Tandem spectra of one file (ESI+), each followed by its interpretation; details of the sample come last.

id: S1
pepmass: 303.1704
108.0809 = 3
120.0803 = 6 [C8H10N+]
124.0754 = 8 [C7H10NO+]
148.0746 = 6 [C9H10NO+]
166.0849 = 7
167.0927 = 3
180.1000 = 5
199.1350 = 3
201.1368 = 3
202.1205 = 3
214.1078 = 6
215.1180 = 19 [C13H15N2O+]
215.1552 = 10
226.1227 = 10 [C15H16NO+]
227.1208 = 8
228.1259 = 19 [C14H16N2O+•]
229.1342 = 7 [C14H17N2O+]
230.1413 = 15 [C14H18N2O+•]
240.1393 = 3
243.1494 = 100 [C15H19N2O+]
244.1513 = 15
259.1051 = 4
260.1533 = 4
273.1174 = 3
274.1328 = 3
285.1599 = 4
287.1397 = 4
303.1708 = 22 [C17H23N2O3+ precursor]
END
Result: Tentatively CCC1=C(C)C(=O)NC1=Cc1[nH]c(C)c(CCC(=O)O)c1C or a related isomer (C17H22N2O3, [M+H]+). tR 313 s.
Ranked candidates for C17H22N2O3 [M+H]+: CCC1=C(C)C(=O)NC1=Cc1[nH]c(C)c(CCC(=O)O)c1C 0.20 | CCC1=C(CC)C(=Cc2[nH]cc(CCC(=O)O)c2C)NC1=O 0.04 | CCC1=C(C)C(=O)NC1=Cc1cc(C)c(CCCC(=O)O)[nH]1 0.03 | something else 0.73

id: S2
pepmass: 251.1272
91.0534 = 4
105.0690 = 6 [C8H9+]
121.0267 = 8
135.0443 = 28 [C8H7O2+]
136.0474 = 6
139.0379 = 38 [C7H7O3+]
140.0392 = 4
153.0535 = 63 [C8H9O3+]
154.0571 = 6
191.1064 = 6 [C12H15O2+]
209.1172 = 100 [C12H17O3+]
210.1196 = 9
END
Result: C14H19O4+; most likely C14H18O4 as [M+H]+. No structure assigned. tR 351 s.

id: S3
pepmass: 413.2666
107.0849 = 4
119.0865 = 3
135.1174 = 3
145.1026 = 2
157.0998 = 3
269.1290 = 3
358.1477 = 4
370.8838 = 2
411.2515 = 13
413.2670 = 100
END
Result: C24H38NaO4+; most likely C24H38O4 as [M+Na]+. No structure assigned. tR 352 s.

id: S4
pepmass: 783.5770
175.1479 = 2
195.1374 = 3
215.1792 = 4
221.1534 = 3
229.1941 = 2
243.2113 = 3
247.1696 = 3
261.1852 = 2
319.2430 = 3
321.2579 = 3
337.2531 = 20 [C24H33O+]
338.2570 = 5
339.2681 = 7 [C24H35O+]
340.2711 = 2
355.2635 = 56 [C24H35O2+]
356.2660 = 15
357.2788 = 100 [C24H37O2+]
358.2826 = 27
359.2872 = 3
373.2738 = 28 [C24H37O3+]
374.2782 = 7
375.2877 = 3
END
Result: Tentatively CC(CCC(=O)O)C1CCC2C3C(O)CC4CC(OC(=O)CCC(C)C5CCC6C7C(O)CC8CC(O)CCC8(C)C7CC(O)C56C)CCC4(C)C3CCC12C or a related isomer (C48H78O8, [M+H]+). tR 384 s.
Ranked candidates for C48H78O8 [M+H]+: CC(CCC(=O)O)C1CCC2C3C(O)CC4CC(OC(=O)CCC(C)C5CCC6C7C(O)CC8CC(O)CCC8(C)C7CC(O)C56C)CCC4(C)C3CCC12C 0.38 | CC(CCC(=O)OC1CCC2(C)C(C1)CC(O)C1C2CC(O)C2(C)C(C(C)CCC(=O)O)CCC12)C1CCC2C3CCC4CC(O)CCC4(C)C3CC(O)C12C 0.10 | CC(CCC(=O)OC1CCC2(C)C(C1)CC(O)C1C2CC(O)C2(C)C(C(C)CCC(=O)O)CCC12)C1CCC2C3C(O)CC4CC(O)CCC4(C)C3CCC12C 0.07 | something else 0.45

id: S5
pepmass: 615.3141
134.0967 = 4 [C9H12N+]
148.0734 = 4 [C7H11NNaO+]
190.0834 = 7 [C9H13NNaO2+]
202.0846 = 17 [C10H10N4O+•]
203.0922 = 4
281.1664 = 5
313.1523 = 15 [C16H22N2NaO3+]
315.1657 = 8
321.1609 = 10
323.1750 = 5
325.1523 = 21
327.1665 = 10
344.1765 = 14
365.1476 = 36
366.1534 = 37
367.1601 = 12
368.1610 = 4
446.2454 = 7
490.2288 = 47 [C26H33N3NaO5+]
491.2375 = 37 [C28H36NaO6+]
492.2440 = 26 [C26H35N3NaO5+]
493.2548 = 7
506.1944 = 4
524.2032 = 4
571.3236 = 4 [C32H44N4NaO4+]
593.3311 = 4
613.2986 = 25
615.3163 = 100 [C33H44N4NaO6+ precursor]
END
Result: Tentatively Urobilinogen, CCC1=C(C)C(Cc2[nH]c(Cc3[nH]c(CC4NC(=O)C(C)=C4CC)c(C)c3CCC(=O)O)c(CCC(=O)O)c2C)NC1=O (C33H44N4O6, [M+Na]+). tR 271 s.
Ranked candidates for C33H44N4O6 [M+Na]+: Urobilinogen, CCC1=C(C)C(Cc2[nH]c(Cc3[nH]c(CC4NC(=O)C(C)=C4CC)c(C)c3CCC(=O)O)c(CCC(=O)O)c2C)NC1=O 0.61 | CCC1=C(C)C(Cc2[nH]c(Cc3[nH]c(CC4NC(=O)C(CC)=C4C)c(C)c3CCC(=O)O)c(CCC(=O)O)c2C)NC1=O 0.05 | something else 0.34

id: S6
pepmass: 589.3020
299.1399 = 17 [C17H19N2O3+]
301.1552 = 3
333.1821 = 7 [C18H25N2O4+]
334.1869 = 2
346.1931 = 17 [C24H26O2+•]
347.1957 = 5
348.2081 = 26
349.2123 = 6
392.1982 = 15
393.2001 = 6
404.1992 = 2
405.2054 = 8 [C26H29O4+]
406.2109 = 20 [C24H28N3O3+]
407.2172 = 5
421.2371 = 22
422.2365 = 8
447.2155 = 7 [C28H31O5+]
450.2020 = 2
462.2047 = 5 [C31H28NO3+]
463.2116 = 2
464.2188 = 100
465.2243 = 81
466.2318 = 55 [C26H32N3O5+]
467.2348 = 14
468.2385 = 2
571.2902 = 3
572.2751 = 2
589.3035 = 27 [C33H41N4O6+ precursor]
END
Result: C33H41N4O6+; most likely C33H40N4O6 as [M+H]+. No structure assigned. tR 300 s.
Ranked candidates for C33H40N4O6 [M+H]+: CC=C1C(=CC2=NC(=Cc3[nH]c(CC4NC(=O)C(CC)=C4C)c(C)c3CCC(=O)O)C(CCC(=O)O)=C2C)NC(=O)C1C (in silico) 0.13 | something else 0.87

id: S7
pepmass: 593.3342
124.0750 = 8 [C7H10NO+]
180.1016 = 100 [C10H14NO2+]
181.1050 = 11
303.1703 = 42 [C17H23N2O3+]
304.1729 = 9
305.1852 = 2
343.1668 = 8
344.1729 = 6
345.1785 = 3
468.2475 = 5 [C26H34N3O5+]
END
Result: Tentatively Urobilinogen, CCC1=C(C)C(Cc2[nH]c(Cc3[nH]c(CC4NC(=O)C(C)=C4CC)c(C)c3CCC(=O)O)c(CCC(=O)O)c2C)NC1=O (C33H44N4O6, [M+H]+). tR 346 s.
Ranked candidates for C33H44N4O6 [M+H]+: Urobilinogen, CCC1=C(C)C(Cc2[nH]c(Cc3[nH]c(CC4NC(=O)C(C)=C4CC)c(C)c3CCC(=O)O)c(CCC(=O)O)c2C)NC1=O 0.65 | CCC1=C(C)C(Cc2[nH]c(Cc3[nH]c(CC4NC(=O)C(CC)=C4C)c(C)c3CCC(=O)O)c(CCC(=O)O)c2C)NC1=O 0.06 | something else 0.29

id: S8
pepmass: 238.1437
94.0630 = 4
107.0857 = 3
108.0821 = 4
109.0639 = 10 [C7H9O+]
109.0990 = 4
119.0883 = 5
121.0882 = 3
136.1112 = 35 [C9H14N+]
137.1159 = 3
148.0760 = 14 [C9H10NO+]
149.0806 = 6
150.1250 = 3
162.0922 = 5
178.1228 = 100 [C11H16NO+]
179.1251 = 8
238.1439 = 11 [C13H20NO3+ precursor]
END
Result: C13H20NO3+; most likely C13H19NO3 as [M+H]+. No structure assigned. tR 321 s.

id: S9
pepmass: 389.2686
95.0855 = 30 [C7H11+]
107.0855 = 26 [C8H11+]
133.1001 = 30 [C10H13+]
143.0854 = 24 [C11H11+]
145.0995 = 31
147.1149 = 26
157.1023 = 44
159.1170 = 32 [C12H15+]
169.1006 = 20 [C13H13+]
171.1170 = 25 [C13H15+]
183.1191 = 29
185.1317 = 39 [C14H17+]
197.1299 = 20
199.1490 = 23
209.1321 = 36 [C16H17+]
211.1485 = 24 [C16H19+]
225.1622 = 27 [C17H21+]
227.1420 = 37 [C16H19O+]
229.1586 = 24 [C16H21O+]
235.1479 = 24
245.1542 = 38 [C16H21O2+]
271.1682 = 21 [C18H23O2+]
311.2024 = 22
317.2274 = 42 [C24H29+]
335.2360 = 100 [C24H31O+]
353.2481 = 89 [C24H33O2+]
354.2505 = 25
371.2595 = 25
END
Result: [M+H-H2O]+ of C24H38O5, probably 7-Ketodeoxycholic acid, CC(CCC(=O)O)C1CCC2C3C(=O)CC4CC(O)CCC4(C)C3CC(O)C12C. tR 318 s.
Ranked candidates: 7-Ketodeoxycholic acid, CC(CCC(=O)O)C1CCC2C3C(=O)CC4CC(O)CCC4(C)C3CC(O)C12C as [M+H-H2O]+ 0.74 | 9(11),(5beta)-Cholenic acid-3alpha-ol-12-one, CC(CCC(=O)O)C1CCC2C3CCC4CC(O)CCC4(C)C3=CC(=O)C12C as [M+H]+ 0.04 | something else 0.22

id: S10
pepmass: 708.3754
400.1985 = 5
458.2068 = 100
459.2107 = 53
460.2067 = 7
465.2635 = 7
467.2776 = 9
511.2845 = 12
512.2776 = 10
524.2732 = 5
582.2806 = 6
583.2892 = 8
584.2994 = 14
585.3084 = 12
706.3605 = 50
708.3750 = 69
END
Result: Ranked ion formulas (unconfirmed): C40H54NO10+ (score 0.39, explains 96%). tR 294 s.

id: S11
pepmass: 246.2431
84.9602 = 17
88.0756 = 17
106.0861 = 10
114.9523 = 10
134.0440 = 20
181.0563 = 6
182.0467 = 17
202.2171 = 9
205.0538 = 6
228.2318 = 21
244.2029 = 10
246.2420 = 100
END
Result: Ion formula probably C14H32NO2+. tR 295 s.

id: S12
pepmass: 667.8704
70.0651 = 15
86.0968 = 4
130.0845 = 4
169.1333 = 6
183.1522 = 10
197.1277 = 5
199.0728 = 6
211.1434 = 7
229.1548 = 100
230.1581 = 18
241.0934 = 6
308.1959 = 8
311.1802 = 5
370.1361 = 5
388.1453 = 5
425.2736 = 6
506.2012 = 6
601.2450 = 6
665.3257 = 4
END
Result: Small ions: 169.1333 C9H17N2O+, 70.0651 C4H8N+. Possible markers: 70.0651 (proline immonium). tR 273 s.

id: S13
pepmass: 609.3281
124.0737 = 6
126.0928 = 4
164.0723 = 5
180.1018 = 100 [C10H14NO2+]
181.1061 = 14
182.0818 = 5 [C9H12NO3+]
303.1728 = 27 [C22H23O+]
304.1743 = 13
345.1604 = 5 [C22H21N2O2+]
361.1637 = 5
365.0415 = 5
403.0991 = 5
409.2083 = 7 [C19H29N4O6+]
426.4392 = 4
445.2189 = 7
451.2417 = 4
463.2345 = 5
484.2441 = 6 [C26H34N3O6+]
525.1839 = 5
543.1902 = 5
554.2614 = 5
609.3255 = 4 [C33H45N4O7+ precursor]
END
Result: C33H45N4O7+; most likely C33H44N4O7 as [M+H]+. No structure assigned. tR 294 s.
Ranked candidates for C33H44N4O7 [M+H]+: CCC1=C(C)C(Cc2[nH]c(Cc3[nH]c(CC4NC(=O)C(C)=C4CCO)c(C)c3CCC(=O)O)c(CCC(=O)O)c2C)NC1=O 0.30 | CC=C1C(=O)NC(Cc2[nH]c(Cc3[nH]c(=CC4NC(=O)C(C)C4CC)c(=CO)c3CCC(=O)O)c(CCC(=O)O)c2C)C1C 0.04 | CCC1C(=O)NC(Cc2[nH]c(Cc3[nH]c(C=C4NC(=O)C(C)C4CC)c(C)c3CCC(=O)O)c(CCC(=O)O)c2C)C1=CO 0.04 | something else 0.62

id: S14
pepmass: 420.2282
130.0645 = 16 [C9H8N+]
166.0856 = 24 [C9H12NO2+]
167.0884 = 2
180.1014 = 15 [C10H14NO2+]
277.1357 = 3
280.1210 = 5
291.1679 = 2
295.1436 = 100 [C18H19N2O2+]
296.1478 = 22
297.1487 = 4
303.1726 = 3
END
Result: Ion formula probably C25H30N3O3+. tR 326 s.

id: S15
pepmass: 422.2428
108.0799 = 5 [C7H10N+]
126.0951 = 2
130.0646 = 100 [C9H8N+]
131.0689 = 19
150.0878 = 4
168.1017 = 34 [C9H14NO2+]
169.1030 = 4
180.1010 = 17 [C10H14NO2+]
181.1056 = 4
278.8930 = 2
293.1905 = 3
295.1456 = 6
END
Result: C25H32N3O3+; most likely C25H31N3O3 as [M+H]+. No structure assigned. tR 331 s.

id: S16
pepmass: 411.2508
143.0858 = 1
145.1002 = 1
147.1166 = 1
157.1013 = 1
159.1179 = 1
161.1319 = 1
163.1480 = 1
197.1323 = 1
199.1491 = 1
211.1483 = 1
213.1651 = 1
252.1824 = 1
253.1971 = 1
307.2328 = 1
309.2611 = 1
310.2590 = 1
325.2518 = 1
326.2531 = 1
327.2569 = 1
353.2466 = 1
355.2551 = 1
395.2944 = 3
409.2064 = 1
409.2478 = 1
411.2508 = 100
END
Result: C24H36NaO4+; most likely C24H36O4 as [M+Na]+. No structure assigned. tR 367 s.

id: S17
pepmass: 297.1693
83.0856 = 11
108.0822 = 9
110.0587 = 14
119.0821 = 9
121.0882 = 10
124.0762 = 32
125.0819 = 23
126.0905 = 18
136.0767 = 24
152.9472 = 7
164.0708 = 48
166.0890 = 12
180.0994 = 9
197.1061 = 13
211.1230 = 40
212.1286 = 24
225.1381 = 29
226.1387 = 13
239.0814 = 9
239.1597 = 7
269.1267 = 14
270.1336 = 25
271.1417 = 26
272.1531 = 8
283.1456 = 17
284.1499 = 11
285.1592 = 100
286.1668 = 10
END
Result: Small ions: 125.0819 C5H9N4+, 124.0762 C7H10NO+, 83.0856 C6H11+. tR 271 s.

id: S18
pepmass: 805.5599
357.2779 = 3
413.2667 = 100
414.2698 = 28
415.2811 = 15 [C24H40NaO4+]
416.2838 = 3
END
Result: Tentatively CC(CCC(=O)O)C1CCC2C3C(O)CC4CC(OC(=O)CCC(C)C5CCC6C7C(O)CC8CC(O)CCC8(C)C7CC(O)C56C)CCC4(C)C3CCC12C or a related isomer (C48H78O8, [M+Na]+). Another ion of the same compound would help confirm this. tR 385 s.

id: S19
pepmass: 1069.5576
127.0377 = 6
129.0542 = 9 [C6H9O3+]
141.0172 = 4 [C6H5O4+]
145.0495 = 31 [C6H9O4+]
147.0628 = 7
159.0287 = 6 [C6H7O5+]
163.0595 = 4 [C6H11O5+]
177.1614 = 5
189.1674 = 4
201.1612 = 5
203.1805 = 11
205.1960 = 5
217.1949 = 9 [C16H25+]
365.3175 = 6
405.3536 = 22
406.3540 = 8
423.3596 = 100 [C30H47O+]
424.3676 = 35 [C30H48O+•]
425.3656 = 4
441.3805 = 4
442.3752 = 5
549.3896 = 4
567.4017 = 11
568.4135 = 4
581.3786 = 7
599.3922 = 5 [C36H55O7+]
600.3959 = 4
600.4299 = 4
END
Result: Likely Soyasaponin bg, CC1=C(O)C(=O)CC(OC2CC(C)(C)CC3C4=CCC5C6(C)CCC(OC7OC(C(=O)O)C(O)C(O)C7OC7OC(CO)C(O)C(O)C7OC7OC(C)C(O)C(O)C7O)C(C)(CO)C6CCC5(C)C4(C)CCC23C)O1 or a close isomer (C54H84O21, [M+H]+). tR 356 s.
Ranked candidates for C54H84O21 [M+H]+: Soyasaponin bg, CC1=C(O)C(=O)CC(OC2CC(C)(C)CC3C4=CCC5C6(C)CCC(OC7OC(C(=O)O)C(O)C(O)C7OC7OC(CO)C(O)C(O)C7OC7OC(C)C(O)C(O)C7O)C(C)(CO)C6CCC5(C)C4(C)CCC23C)O1 0.71 | something else 0.29

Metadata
Source: Acinonyx jubatus
Instrument: maXis
Treatment: diet change to new meat diet
Material: feces
Method: C18 positive ESI maXis
Time: DAY 3
Health: healthy
Data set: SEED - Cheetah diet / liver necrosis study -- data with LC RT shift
